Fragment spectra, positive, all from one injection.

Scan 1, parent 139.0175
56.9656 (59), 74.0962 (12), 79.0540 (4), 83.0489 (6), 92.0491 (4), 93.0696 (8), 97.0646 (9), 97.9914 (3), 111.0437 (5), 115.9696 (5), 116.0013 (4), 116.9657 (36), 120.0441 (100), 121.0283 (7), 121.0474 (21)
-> Reads as calcium adduct ion (CaC4H7N2O+). This scan alone may not settle the call. (p = 0.77). It comes off at 3.8 min.

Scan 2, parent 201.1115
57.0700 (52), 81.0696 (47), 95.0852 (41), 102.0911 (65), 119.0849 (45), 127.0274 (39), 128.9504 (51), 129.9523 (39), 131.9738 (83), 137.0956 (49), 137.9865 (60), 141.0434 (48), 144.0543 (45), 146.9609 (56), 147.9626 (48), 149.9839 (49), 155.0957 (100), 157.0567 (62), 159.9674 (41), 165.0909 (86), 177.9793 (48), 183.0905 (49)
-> The ion is C10H17O4+. This scan alone may not settle the call. It comes off at 3.5 min.

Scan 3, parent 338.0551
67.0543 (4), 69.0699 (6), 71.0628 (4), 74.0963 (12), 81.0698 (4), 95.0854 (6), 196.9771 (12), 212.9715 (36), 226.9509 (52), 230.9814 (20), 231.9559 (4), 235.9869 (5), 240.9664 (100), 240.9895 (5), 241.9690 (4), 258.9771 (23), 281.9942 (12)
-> Reads as inorganic or metal-containing ion. (p = 0.80). It comes off at 4.0 min.

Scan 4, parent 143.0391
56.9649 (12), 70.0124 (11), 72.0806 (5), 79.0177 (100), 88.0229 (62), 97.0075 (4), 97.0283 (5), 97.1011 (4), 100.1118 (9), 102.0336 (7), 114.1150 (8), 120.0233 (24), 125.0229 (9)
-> Formula: undetermined. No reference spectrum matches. It comes off at 3.7 min.

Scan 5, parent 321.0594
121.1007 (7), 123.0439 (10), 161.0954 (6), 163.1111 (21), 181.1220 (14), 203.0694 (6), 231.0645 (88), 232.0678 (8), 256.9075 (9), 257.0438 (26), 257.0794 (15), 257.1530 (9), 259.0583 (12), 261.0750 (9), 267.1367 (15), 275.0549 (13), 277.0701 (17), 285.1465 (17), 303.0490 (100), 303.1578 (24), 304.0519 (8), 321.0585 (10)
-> Tentatively alternarian acid, COc1cc(O)c(C(=O)O)c(-c2c(C)cc(C(=O)O)oc2=O)c1 or a related isomer (C15H12O8, [M+H]+). (p = 0.67). It comes off at 3.5 min.
Annotated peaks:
- 123.0439: C7H7O2+ (C8H6O6 lost)
- 203.0694: C12H11O3+ (C3H2O5 lost)
- 231.0645: C13H11O4+ (C2H2O4 lost)
- 257.0438: C14H9O5+ (CH2O2 + H2O lost)
- 275.0549: C14H11O6+ (CH2O2 lost)
- 277.0701: C14H13O6+ (CO2 lost)
- 303.0490: C15H11O7+ (H2O lost)
- 321.0585: C15H13O8+ (precursor)

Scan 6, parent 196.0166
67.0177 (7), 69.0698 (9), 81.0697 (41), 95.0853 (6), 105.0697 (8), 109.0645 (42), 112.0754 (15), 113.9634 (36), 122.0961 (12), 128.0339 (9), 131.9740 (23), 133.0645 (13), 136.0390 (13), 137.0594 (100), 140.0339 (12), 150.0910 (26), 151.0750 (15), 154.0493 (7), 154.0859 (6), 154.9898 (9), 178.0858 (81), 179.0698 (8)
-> By mass alone: 67.0177 C4H3O+. Formula: undetermined. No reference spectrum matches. It comes off at 3.9 min.

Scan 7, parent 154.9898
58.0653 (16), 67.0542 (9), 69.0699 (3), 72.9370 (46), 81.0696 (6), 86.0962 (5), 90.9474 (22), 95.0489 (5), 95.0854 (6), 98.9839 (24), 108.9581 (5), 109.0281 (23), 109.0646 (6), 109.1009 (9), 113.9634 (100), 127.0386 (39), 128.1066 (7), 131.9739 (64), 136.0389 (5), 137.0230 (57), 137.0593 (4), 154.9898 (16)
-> Reads as iron adduct ion (FeC4H7N2O+). (p = 0.93). It comes off at 3.6 min.

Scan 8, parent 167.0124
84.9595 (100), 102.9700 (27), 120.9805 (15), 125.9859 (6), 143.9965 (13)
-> Reads as inorganic or metal-containing ion. (p = 0.80). It comes off at 3.5 min.

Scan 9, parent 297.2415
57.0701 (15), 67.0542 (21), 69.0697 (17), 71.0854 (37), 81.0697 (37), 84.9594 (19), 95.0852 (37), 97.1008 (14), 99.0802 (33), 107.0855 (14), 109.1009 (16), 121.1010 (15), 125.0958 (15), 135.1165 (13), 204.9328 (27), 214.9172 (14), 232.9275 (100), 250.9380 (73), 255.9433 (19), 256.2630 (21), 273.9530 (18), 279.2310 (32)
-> The ion is C18H33O3+. (p = 0.99). It comes off at 4.0 min.
Annotated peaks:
- 57.0701: C4H9+
- 67.0542: C5H7+
- 69.0697: C5H9+
- 71.0854: C5H11+
- 81.0697: C6H9+
- 95.0852: C7H11+
- 97.1008: C7H13+
- 99.0802: C6H11O+ (C12H22O2 lost)
- 107.0855: C8H11+ (C10H22O3 lost)
- 109.1009: C8H13+ (C10H20O3 lost)
- 121.1010: C9H13+ (C9H20O3 lost)
- 125.0958: C8H13O+ (C10H20O2 lost)
- 135.1165: C10H15+ (C8H18O3 lost)
- 279.2310: C18H31O2+ (H2O lost)

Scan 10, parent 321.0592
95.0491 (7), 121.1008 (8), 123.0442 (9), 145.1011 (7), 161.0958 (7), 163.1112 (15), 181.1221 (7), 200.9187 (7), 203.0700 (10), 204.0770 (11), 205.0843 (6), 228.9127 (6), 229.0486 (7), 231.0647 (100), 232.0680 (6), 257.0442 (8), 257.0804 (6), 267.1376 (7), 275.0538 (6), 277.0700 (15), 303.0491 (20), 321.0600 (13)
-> Tentatively alternarian acid, COc1cc(O)c(C(=O)O)c(-c2c(C)cc(C(=O)O)oc2=O)c1 or a related isomer (C15H12O8, [M+H]+). (p = 0.53). It comes off at 3.9 min.
Ranked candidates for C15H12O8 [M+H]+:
- alternarian acid, COc1cc(O)c(C(=O)O)c(-c2c(C)cc(C(=O)O)oc2=O)c1 (0.09)
- Alternatain B, COc1cc(O)c(C(=O)O)c(-c2cc(=O)oc(C(=O)O)c2C)c1 (0.05)
- other (0.86)
Annotated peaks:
- 95.0491: C6H7O+
- 123.0442: C7H7O2+ (C8H6O6 lost)
- 203.0700: C12H11O3+ (C3H2O5 lost)
- 204.0770: C12H12O3+•
- 229.0486: C13H9O4+ (C2H4O4 lost)
- 231.0647: C13H11O4+ (C2H2O4 lost)
- 257.0442: C14H9O5+ (CH2O2 + H2O lost)
- 275.0538: C14H11O6+ (CH2O2 lost)
- 277.0700: C14H13O6+ (CO2 lost)
- 303.0491: C15H11O7+ (H2O lost)
- 321.0600: C15H13O8+ (precursor)

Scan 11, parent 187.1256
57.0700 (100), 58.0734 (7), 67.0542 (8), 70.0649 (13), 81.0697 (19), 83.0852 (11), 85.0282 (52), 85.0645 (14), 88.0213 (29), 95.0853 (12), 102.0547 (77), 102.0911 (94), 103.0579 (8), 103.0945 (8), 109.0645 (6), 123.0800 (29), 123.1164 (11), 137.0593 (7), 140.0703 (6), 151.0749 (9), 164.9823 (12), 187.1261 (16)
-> Ion formula probably C9H19N2S+. The call may need more than this one scan. Some main peaks are unassigned, so the spectrum may be mixed. It comes off at 3.6 min.

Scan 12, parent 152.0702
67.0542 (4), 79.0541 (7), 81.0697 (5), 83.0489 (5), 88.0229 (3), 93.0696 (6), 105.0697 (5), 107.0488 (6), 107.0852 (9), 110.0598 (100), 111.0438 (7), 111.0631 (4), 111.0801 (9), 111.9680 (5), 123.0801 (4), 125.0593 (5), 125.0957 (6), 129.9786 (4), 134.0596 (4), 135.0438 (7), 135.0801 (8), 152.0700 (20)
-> C8H10NO2+; most likely C8H9NO2 as [M+H]+. No structure assigned. (p = 0.82). It comes off at 3.5 min.
Ranked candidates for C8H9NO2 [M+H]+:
- Acetaminophen, CC(=O)Nc1ccc(O)cc1 (0.31)
- 3-Acetamidophenol, CC(=O)Nc1cccc(O)c1 (0.08)
- other (0.61)
Annotated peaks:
- 79.0541: C6H7+ (C2H3NO2 lost)
- 81.0697: C6H9+ (C2HNO2 lost)
- 83.0489: C5H7O+ (C3H3NO lost)
- 93.0696: C7H9+ (CHNO2 lost)
- 107.0488: C7H7O+ (CH3NO lost)
- 110.0598: C6H8NO+ (C2H2O lost)
- 111.0438: C6H7O2+ (C2H3N lost)
- 125.0593: C7H9O2+ (HCN lost)
- 134.0596: C8H8NO+ (H2O lost)
- 135.0438: C8H7O2+ (NH3 lost)
- 152.0700: C8H10NO2+ (precursor)

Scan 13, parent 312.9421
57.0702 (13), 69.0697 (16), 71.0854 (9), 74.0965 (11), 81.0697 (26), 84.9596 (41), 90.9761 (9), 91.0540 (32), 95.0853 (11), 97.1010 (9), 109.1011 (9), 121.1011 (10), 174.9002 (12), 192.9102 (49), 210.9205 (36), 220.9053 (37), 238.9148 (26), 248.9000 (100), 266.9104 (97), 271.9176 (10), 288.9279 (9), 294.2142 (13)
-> Reads as inorganic or metal-containing ion. This scan alone may not settle the call. (p = 0.78). It comes off at 3.8 min.

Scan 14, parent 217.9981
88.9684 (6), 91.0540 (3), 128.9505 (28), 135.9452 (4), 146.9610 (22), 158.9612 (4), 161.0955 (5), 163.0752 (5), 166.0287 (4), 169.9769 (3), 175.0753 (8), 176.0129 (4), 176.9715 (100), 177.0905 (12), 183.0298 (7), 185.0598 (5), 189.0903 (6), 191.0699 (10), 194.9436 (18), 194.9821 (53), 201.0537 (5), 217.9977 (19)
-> Reads as iron adduct ion (FeC5H10N2O4+). (p = 0.75). It comes off at 3.6 min.

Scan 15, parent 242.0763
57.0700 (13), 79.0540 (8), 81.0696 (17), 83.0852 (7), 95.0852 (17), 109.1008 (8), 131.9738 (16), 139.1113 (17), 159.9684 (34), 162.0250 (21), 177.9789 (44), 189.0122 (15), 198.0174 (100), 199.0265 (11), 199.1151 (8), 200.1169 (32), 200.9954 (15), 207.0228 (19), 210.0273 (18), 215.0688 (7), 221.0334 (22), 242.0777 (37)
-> By mass alone: 57.0700 C4H9+. Formula: undetermined. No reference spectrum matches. It comes off at 3.5 min.

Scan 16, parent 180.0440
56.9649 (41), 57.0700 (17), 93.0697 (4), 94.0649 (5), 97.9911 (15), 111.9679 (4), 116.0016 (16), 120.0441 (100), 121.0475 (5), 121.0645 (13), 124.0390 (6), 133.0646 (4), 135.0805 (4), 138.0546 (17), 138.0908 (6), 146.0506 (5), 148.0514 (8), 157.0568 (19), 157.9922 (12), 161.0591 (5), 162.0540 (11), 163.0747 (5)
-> By mass alone: 57.0700 C4H9+. Formula: undetermined. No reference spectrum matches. It comes off at 3.9 min.

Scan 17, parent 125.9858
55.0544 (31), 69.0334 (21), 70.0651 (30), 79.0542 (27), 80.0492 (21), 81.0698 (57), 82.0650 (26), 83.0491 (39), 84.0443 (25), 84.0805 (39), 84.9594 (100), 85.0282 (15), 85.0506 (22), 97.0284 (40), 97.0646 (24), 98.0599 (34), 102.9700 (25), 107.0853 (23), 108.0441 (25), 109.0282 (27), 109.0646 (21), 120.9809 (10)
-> Formula: undetermined. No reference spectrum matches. It comes off at 3.8 min.

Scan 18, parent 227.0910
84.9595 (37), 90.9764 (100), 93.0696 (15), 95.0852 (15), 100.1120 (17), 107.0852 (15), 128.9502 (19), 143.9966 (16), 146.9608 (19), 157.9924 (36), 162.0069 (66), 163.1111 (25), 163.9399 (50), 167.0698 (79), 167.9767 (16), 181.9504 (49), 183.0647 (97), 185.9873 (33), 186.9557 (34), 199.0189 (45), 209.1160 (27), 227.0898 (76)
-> Ion formula probably C11H15O5+. Some main peaks are unassigned, so the spectrum may be mixed. It comes off at 3.6 min.

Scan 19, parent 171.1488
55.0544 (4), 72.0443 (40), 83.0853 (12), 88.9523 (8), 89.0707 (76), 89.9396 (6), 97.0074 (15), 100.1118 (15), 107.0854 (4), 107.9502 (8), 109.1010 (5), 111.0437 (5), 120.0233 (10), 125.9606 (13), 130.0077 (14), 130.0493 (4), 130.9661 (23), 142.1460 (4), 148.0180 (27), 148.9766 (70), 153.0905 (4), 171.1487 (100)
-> C9H19N2O+; most likely C9H18N2O as [M+H]+. No structure assigned. It comes off at 3.8 min.

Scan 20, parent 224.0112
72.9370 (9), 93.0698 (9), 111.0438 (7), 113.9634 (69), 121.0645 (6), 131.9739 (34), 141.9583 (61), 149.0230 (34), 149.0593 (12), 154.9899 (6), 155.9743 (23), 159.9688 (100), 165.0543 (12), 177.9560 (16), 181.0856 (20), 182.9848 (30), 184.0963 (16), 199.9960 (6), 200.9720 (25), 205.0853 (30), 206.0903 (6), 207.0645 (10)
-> Reads as iron adduct ion (FeC7H10N3O2+). (p = 0.88). It comes off at 3.6 min.

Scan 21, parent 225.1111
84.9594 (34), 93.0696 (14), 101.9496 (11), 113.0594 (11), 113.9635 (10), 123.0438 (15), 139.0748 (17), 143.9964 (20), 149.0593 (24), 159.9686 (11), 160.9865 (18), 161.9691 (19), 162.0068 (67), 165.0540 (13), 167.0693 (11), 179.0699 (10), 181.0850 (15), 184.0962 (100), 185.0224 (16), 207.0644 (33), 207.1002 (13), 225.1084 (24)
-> C12H17O4+; most likely C12H16O4 as [M+H]+. No structure assigned. Some main peaks are unassigned, so the spectrum may be mixed. It comes off at 3.7 min.

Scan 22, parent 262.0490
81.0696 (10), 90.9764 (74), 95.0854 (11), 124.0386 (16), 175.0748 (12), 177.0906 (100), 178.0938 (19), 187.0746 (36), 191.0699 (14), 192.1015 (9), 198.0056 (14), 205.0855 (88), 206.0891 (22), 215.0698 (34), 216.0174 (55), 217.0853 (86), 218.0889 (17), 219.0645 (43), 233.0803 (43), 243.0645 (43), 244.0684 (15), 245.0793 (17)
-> Reads as calcium adduct ion (CaC7H15N4O2Cl+). (p = 0.64). It comes off at 3.7 min.

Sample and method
Instrument: Q Exactive
Time: 3 weeks
Extract: ethyl acetate
Run type: medium control
Material: fungal culture extract
Method: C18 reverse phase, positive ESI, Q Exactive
Study: Chemical and Genetic Fungal Diversity
MassIVE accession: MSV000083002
